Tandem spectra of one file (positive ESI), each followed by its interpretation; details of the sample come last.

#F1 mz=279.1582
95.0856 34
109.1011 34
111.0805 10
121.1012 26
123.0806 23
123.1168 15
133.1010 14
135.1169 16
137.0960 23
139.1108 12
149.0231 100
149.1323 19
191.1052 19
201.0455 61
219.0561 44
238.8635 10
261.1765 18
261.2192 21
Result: Likely formula C16H22O4 ([M+H]+, ion C16H23O4+). Likely class: Benzene and substituted derivatives. Retention 5010 s.
Possible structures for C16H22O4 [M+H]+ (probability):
Dibutyl phthalate, CCCCOC(=O)c1ccccc1C(=O)OCCCC 30%
Diisobutyl phthalate, CC(C)COC(=O)c1ccccc1C(=O)OCC(C)C 7%
something else 63%
Assigned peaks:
149.1323 C11H17+
149.0231 C8H5O3+
139.1108 C9H15O+
137.0960 C9H13O+
135.1169 C10H15+
133.1010 C10H13+
123.1168 C9H15+
123.0806 C8H11O+
121.1012 C9H13+
111.0805 C7H11O+
109.1011 C8H13+
95.0856 C7H11+

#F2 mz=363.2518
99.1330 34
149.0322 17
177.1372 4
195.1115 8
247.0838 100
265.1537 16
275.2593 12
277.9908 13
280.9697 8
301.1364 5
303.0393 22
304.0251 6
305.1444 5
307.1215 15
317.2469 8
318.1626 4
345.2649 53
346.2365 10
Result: Tentative composition C22H35O4+. A better scan would help confirm this. Some main peaks are unassigned, so the spectrum may be mixed. Retention 5013 s.

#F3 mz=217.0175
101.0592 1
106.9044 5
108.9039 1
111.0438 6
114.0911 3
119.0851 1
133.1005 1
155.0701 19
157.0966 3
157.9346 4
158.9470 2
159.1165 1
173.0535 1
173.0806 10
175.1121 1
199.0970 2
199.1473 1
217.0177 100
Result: Unknown. Retention 5017 s.

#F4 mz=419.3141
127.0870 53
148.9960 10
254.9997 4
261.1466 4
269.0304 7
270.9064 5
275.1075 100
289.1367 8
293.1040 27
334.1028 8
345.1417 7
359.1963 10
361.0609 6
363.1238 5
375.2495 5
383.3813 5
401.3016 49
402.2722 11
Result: Tentative composition C26H43O4+. Some main peaks are unassigned, so the spectrum may be mixed. Retention 5019 s.

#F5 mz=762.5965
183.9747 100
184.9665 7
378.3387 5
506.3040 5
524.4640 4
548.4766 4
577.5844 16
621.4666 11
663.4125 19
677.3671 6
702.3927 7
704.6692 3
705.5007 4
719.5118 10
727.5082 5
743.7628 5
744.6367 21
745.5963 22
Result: Tentative composition C42H85NO8P+. Some main peaks are unassigned, so the spectrum may be mixed. Retention 5022 s.

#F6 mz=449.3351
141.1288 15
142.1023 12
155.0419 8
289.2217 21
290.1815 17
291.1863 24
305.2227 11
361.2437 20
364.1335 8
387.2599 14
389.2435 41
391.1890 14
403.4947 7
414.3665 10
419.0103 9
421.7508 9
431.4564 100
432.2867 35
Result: Tentative composition C26H45N2O4+. A better scan would help confirm this. Some main peaks are unassigned, so the spectrum may be mixed. Retention 5024 s.

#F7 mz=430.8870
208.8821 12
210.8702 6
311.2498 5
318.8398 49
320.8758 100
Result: Likely inorganic or metal-containing ion. A better scan would help confirm this. Retention 5027 s.

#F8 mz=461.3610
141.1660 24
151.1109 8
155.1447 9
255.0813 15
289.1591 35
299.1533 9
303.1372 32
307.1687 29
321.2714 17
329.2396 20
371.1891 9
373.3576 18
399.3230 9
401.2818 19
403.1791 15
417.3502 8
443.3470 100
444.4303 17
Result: Tentative composition C29H49O4+. Some main peaks are unassigned, so the spectrum may be mixed. Retention 5032 s.

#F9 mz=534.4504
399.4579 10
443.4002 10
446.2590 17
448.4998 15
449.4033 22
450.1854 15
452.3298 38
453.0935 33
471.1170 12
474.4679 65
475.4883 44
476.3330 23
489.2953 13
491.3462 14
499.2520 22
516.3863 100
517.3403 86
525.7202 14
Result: Tentative composition C33H60NO4+. Some main peaks are unassigned, so the spectrum may be mixed. Retention 5035 s.

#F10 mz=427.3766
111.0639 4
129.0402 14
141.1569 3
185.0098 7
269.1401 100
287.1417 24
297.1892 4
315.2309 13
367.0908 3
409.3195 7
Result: Ion formula C26H51O4+; adduct and structure open. A better scan would help confirm this. Some main peaks are unassigned, so the spectrum may be mixed. Retention 5036 s.

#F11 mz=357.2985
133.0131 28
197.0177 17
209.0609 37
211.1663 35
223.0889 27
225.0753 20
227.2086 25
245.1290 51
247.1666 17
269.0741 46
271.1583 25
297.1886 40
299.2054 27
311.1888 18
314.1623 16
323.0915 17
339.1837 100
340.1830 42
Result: Tentative composition C21H41O4+. A better scan would help confirm this. Some main peaks are unassigned, so the spectrum may be mixed. Retention 5037 s.

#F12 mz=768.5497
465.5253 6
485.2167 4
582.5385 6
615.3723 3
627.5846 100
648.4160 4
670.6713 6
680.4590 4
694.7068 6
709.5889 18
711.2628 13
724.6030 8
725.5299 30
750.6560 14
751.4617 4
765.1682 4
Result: Tentative composition C43H79NO8P+. Retention 5039 s.

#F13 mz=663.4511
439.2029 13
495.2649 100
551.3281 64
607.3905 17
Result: [M+H]+ of C42H63O4P, probably Tris(2,4-di-tert-butylphenyl)phosphate, CC(C)(C)c1ccc(OP(=O)(Oc2ccc(C(C)(C)C)cc2C(C)(C)C)Oc2ccc(C(C)(C)C)cc2C(C)(C)C)c(C(C)(C)C)c1. Likely class: Organic phosphoric acids and derivatives. Retention 5040 s.
Possible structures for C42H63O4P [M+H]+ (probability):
Tris(2,4-di-tert-butylphenyl)phosphate, CC(C)(C)c1ccc(OP(=O)(Oc2ccc(C(C)(C)C)cc2C(C)(C)C)Oc2ccc(C(C)(C)C)cc2C(C)(C)C)c(C(C)(C)C)c1 80%
tris(3,5-ditert-butylphenyl) phosphate, CC(C)(C)c1cc(OP(=O)(Oc2cc(C(C)(C)C)cc(C(C)(C)C)c2)Oc2cc(C(C)(C)C)cc(C(C)(C)C)c2)cc(C(C)(C)C)c1 4%
something else 16%
Assigned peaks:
607.3905 C38H56O4P+ (C4H8 lost)
551.3281 C34H48O4P+
495.2649 C30H40O4P+
439.2029 C26H32O4P+

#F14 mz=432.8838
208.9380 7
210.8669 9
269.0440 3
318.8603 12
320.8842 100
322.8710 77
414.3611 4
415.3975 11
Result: Likely inorganic or metal-containing ion. A better scan would help confirm this. Retention 5043 s.

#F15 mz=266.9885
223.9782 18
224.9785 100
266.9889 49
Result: Likely inorganic or metal-containing ion. Retention 5043 s.

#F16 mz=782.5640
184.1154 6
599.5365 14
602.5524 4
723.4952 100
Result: Probably PC 34:1, C42H82NO8P, as [M+Na]+. Retention 5047 s.
Assigned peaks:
723.4952 C39H73NaO8P+ (C3H9N lost)

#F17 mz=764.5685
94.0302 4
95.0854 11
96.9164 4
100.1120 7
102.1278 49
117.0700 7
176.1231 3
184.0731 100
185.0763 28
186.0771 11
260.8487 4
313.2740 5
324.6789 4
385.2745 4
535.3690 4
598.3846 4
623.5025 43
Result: By mass alone: 117.0700 C9H9+, 102.1278 C6H16N+, 100.1120 C6H14N+, 95.0854 C7H11+. Retention 5051 s.

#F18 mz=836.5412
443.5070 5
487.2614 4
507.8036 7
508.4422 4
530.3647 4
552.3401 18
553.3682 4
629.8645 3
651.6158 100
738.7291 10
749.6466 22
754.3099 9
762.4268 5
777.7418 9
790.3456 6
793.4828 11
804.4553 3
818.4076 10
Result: Tentative composition C46H79NO10P+. A better scan would help confirm this. Retention 5054 s.

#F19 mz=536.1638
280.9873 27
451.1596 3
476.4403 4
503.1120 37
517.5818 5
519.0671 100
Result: Likely siloxane background ion. A better scan would help confirm this. Retention 5056 s.

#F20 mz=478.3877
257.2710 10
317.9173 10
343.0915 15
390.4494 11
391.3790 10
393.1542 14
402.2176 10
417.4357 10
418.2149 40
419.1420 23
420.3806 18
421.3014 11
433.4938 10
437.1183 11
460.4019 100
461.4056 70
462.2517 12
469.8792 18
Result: Tentative composition C29H52NO4+. A better scan would help confirm this. Some main peaks are unassigned, so the spectrum may be mixed. Retention 5060 s.

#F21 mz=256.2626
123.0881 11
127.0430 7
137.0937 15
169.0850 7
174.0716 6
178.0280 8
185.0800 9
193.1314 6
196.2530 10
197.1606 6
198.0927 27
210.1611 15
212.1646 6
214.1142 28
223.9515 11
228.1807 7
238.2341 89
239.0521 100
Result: Tentative composition C16H34NO+. Some main peaks are unassigned, so the spectrum may be mixed. Retention 5061 s.

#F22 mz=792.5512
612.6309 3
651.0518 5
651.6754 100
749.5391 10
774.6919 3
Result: Tentative composition C45H79NO8P+. A better scan would help confirm this. Some main peaks are unassigned, so the spectrum may be mixed. Retention 5064 s.

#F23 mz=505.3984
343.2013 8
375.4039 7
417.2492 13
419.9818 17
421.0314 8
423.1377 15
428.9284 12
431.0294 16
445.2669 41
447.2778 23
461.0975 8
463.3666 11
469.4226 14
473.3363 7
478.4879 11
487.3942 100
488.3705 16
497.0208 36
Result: Tentative composition C30H53N2O4+. Retention 5066 s.

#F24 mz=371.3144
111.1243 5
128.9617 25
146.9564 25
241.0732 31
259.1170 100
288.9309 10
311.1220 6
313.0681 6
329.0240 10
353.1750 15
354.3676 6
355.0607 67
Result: Ion formula C22H43O4+; adduct and structure open. A better scan would help confirm this. Some main peaks are unassigned, so the spectrum may be mixed. Retention 5069 s.

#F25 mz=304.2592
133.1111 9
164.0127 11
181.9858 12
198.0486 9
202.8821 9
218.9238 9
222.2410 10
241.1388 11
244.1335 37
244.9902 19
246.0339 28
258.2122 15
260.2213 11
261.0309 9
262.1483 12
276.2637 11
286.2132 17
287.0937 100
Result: Ion formula C18H35NNaO+; adduct and structure open. Another ion of the same compound would help confirm this. Some main peaks are unassigned, so the spectrum may be mixed. Retention 5070 s.

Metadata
Species: Mus musculus
MS platform: LTQ Orbitrap Velos
Sample metadata: strain: C57BL/6J; time: 4 days; treatment: mock (PBS); material: brain cortex; method: LC-MS/MS lipidomics, positive mode, C18 150 mm; extract: MPLEx chloroform/methanol, lipid phase
Project: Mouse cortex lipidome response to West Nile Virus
